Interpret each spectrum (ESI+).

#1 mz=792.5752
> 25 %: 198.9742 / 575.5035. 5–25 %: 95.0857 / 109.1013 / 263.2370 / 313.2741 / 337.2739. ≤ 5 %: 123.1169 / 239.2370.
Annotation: Ion formula probably C42H83NO10P+. Confidence 0.62. It comes off at 43.7 min.
Fragment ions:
m/z 95.0857 C7H11+
m/z 109.1013 C8H13+
m/z 123.1169 C9H15+
m/z 239.2370 C16H31O+
m/z 263.2370 C18H31O+
m/z 313.2741 C19H37O3+
m/z 337.2739 C21H37O3+
m/z 575.5035 C37H67O4+

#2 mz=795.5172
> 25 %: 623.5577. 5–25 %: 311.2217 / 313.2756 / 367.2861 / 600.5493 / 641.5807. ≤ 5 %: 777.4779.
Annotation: The ion is C44H76O10P+. A better scan would help confirm this. It comes off at 41.7 min.

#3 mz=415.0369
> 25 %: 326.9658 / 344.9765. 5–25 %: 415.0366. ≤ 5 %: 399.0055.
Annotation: Reads as inorganic or metal-containing ion. Confidence 0.80. It comes off at 43.5 min.

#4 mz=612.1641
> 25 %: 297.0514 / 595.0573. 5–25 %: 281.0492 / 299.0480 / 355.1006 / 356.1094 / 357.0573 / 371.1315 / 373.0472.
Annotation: Reads as siloxane background ion. A better scan would help confirm this. Confidence 0.93. It comes off at 42.8 min.

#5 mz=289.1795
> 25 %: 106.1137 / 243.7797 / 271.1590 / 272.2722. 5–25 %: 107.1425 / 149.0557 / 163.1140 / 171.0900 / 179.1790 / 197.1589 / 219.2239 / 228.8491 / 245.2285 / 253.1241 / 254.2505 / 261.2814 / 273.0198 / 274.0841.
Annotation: Ion formula probably C18H25O3+. Some main peaks are unassigned, so the spectrum may be mixed. It comes off at 43.4 min.

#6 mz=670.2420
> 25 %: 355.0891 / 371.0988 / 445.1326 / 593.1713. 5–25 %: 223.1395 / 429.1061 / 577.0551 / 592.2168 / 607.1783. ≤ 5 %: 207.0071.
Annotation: Reads as siloxane background ion. A better scan would help confirm this. Confidence 0.93. It comes off at 39.3 min.

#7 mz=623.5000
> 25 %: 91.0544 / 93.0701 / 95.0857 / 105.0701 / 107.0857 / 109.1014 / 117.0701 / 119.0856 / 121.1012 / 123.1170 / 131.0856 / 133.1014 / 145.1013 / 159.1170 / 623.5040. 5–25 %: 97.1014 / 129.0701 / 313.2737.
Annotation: Ion formula probably C39H68NaO4+. Another ion of the same compound would help confirm this. Confidence 0.74. It comes off at 43.1 min.
Fragment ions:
m/z 91.0544 C7H7+
m/z 93.0701 C7H9+
m/z 95.0857 C7H11+
m/z 97.1014 C7H13+
m/z 105.0701 C8H9+
m/z 107.0857 C8H11+
m/z 109.1014 C8H13+
m/z 117.0701 C9H9+
m/z 119.0856 C9H11+
m/z 121.1012 C9H13+
m/z 123.1170 C9H15+
m/z 129.0701 C10H9+
m/z 131.0856 C10H11+
m/z 133.1014 C10H13+
m/z 145.1013 C11H13+
m/z 159.1170 C12H15+
m/z 313.2737 C19H37O3+
m/z 623.5040 C39H68NaO4+ precursor

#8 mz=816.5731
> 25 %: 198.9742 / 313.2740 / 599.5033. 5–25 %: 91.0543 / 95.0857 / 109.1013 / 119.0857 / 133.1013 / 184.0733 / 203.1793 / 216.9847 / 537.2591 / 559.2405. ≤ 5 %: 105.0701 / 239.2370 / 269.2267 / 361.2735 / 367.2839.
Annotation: Small ions: 133.1013 C10H13+, 119.0857 C9H11+, 109.1013 C8H13+, 95.0857 C7H11+, 91.0543 C7H7+. It comes off at 42.2 min.

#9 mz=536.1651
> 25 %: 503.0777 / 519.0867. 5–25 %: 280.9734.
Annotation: Reads as siloxane background ion. A better scan would help confirm this. Confidence 0.93. It comes off at 39.7 min.

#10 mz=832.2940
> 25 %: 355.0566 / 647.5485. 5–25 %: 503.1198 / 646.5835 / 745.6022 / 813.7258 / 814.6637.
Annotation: Reads as siloxane background ion. A better scan would help confirm this. Confidence 0.93. It comes off at 43.2 min.

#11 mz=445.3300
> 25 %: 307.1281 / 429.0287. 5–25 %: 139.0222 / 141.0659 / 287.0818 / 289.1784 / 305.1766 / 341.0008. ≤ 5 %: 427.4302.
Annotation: Reads as siloxane background ion. A better scan would help confirm this. Confidence 0.93. It comes off at 39.9 min.

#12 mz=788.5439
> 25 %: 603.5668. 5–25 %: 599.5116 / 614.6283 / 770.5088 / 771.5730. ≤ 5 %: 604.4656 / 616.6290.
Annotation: Ion formula probably C42H79NO10P+. It comes off at 43.1 min.
Fragment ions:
m/z 770.5088 C42H75O10P+•

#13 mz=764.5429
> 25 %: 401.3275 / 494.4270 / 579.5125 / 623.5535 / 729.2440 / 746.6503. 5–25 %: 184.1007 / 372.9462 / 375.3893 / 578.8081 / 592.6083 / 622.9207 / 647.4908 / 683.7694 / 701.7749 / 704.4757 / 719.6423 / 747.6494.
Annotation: Ion formula probably C40H79NO10P+. It comes off at 44.6 min.

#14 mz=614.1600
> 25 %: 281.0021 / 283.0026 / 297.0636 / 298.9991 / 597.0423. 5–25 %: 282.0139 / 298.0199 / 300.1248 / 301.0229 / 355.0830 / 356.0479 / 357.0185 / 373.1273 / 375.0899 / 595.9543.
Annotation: Reads as siloxane background ion. A better scan would help confirm this. Confidence 0.90. It comes off at 41.3 min.

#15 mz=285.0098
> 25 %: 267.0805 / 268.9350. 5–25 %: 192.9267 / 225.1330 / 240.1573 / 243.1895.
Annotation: Reads as inorganic or metal-containing ion. A better scan would help confirm this. Confidence 0.78. It comes off at 43.7 min.

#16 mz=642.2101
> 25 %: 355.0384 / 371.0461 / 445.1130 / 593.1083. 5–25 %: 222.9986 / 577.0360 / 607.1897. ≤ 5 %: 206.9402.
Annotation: Reads as siloxane background ion. A better scan would help confirm this. Confidence 0.93. It comes off at 39.3 min.

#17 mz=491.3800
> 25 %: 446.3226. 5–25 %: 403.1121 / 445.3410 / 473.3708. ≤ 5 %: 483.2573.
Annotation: Mass differences fit H2O to 473.3708, C2H7N to 446.3226, C2H6O to 445.3410. It comes off at 39.7 min.

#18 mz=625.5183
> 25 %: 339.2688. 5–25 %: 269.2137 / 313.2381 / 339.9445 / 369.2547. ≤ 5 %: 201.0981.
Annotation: Ion C41H69O4+, likely [M+H-H2O]+ of C41H70O5; structure open. Class: Glycerolipids. A better scan would help confirm this. Confidence 0.91. It comes off at 43.0 min.
Fragment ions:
m/z 313.2381 C18H33O4+
m/z 339.2688 C24H35O+

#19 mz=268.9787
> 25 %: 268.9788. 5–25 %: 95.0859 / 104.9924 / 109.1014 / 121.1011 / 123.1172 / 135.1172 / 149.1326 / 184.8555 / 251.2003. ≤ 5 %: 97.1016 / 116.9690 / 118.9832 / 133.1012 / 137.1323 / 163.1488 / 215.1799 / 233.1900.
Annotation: Not annotated. It comes off at 40.8 min.

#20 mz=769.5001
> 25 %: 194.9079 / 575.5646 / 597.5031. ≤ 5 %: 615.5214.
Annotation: Ion formula probably C40H75NaO10P+. It comes off at 43.8 min.
Fragment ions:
m/z 597.5031 C36H70O4P+
m/z 615.5214 C36H71O7+

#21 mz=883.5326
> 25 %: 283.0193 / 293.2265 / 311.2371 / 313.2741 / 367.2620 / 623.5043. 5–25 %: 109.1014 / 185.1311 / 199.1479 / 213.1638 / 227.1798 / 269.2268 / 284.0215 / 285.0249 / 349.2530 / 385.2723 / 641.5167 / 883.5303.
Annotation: Probably PI 38:6, C47H79O13P, as [M+H]+. Confidence 0.89. It comes off at 40.1 min.
Fragment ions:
m/z 109.1014 C8H13+
m/z 199.1479 C15H19+
m/z 213.1638 C16H21+
m/z 227.1798 C17H23+
m/z 269.2268 C20H29+
m/z 293.2265 C22H29+
m/z 311.2371 C22H31O+
m/z 313.2741 C19H37O3+
m/z 349.2530 C25H33O+
m/z 641.5167 C41H69O5+
m/z 883.5303 C47H80O13P+ precursor

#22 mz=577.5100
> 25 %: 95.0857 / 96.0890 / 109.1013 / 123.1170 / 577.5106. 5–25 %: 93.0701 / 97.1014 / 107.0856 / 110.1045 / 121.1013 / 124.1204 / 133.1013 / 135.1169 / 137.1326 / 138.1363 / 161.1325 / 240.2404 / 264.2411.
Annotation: Small ions: 161.1325 C12H17+, 137.1326 C10H17+, 135.1169 C10H15+, 133.1013 C10H13+, 123.1170 C9H15+, 121.1013 C9H13+, 109.1013 C8H13+, 107.0856 C8H11+, 97.1014 C7H13+, 95.0857 C7H11+, 93.0701 C7H9+. It comes off at 43.7 min.

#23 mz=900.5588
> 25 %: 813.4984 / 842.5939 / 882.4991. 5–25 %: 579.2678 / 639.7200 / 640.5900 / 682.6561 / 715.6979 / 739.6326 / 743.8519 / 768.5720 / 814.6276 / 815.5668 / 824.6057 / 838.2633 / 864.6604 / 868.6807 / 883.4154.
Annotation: Ion formula probably C47H83NO13P+. Some main peaks are unassigned, so the spectrum may be mixed. It comes off at 39.8 min.

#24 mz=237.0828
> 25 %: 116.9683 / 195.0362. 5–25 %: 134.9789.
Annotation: Probably not a sample metabolite as such: calcium adduct ion, CaC8H21O3S+. Confidence 0.93. It comes off at 42.1 min.

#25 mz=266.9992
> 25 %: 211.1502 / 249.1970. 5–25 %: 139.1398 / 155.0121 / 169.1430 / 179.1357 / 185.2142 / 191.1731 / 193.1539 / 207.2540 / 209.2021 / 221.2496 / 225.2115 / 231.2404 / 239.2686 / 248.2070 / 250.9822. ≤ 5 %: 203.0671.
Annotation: Reads as inorganic or metal-containing ion. A better scan would help confirm this. Confidence 0.72. It comes off at 43.4 min.

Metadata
Species: Mus musculus
Instrument: LTQ Orbitrap Velos
This injection: time: 4 days; material: lung; method: lipidomics LC-MS/MS positive mode, LTQ Orbitrap Velos
Title: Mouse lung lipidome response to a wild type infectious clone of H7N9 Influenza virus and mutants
Keywords: omics, lipidomics, H7N9
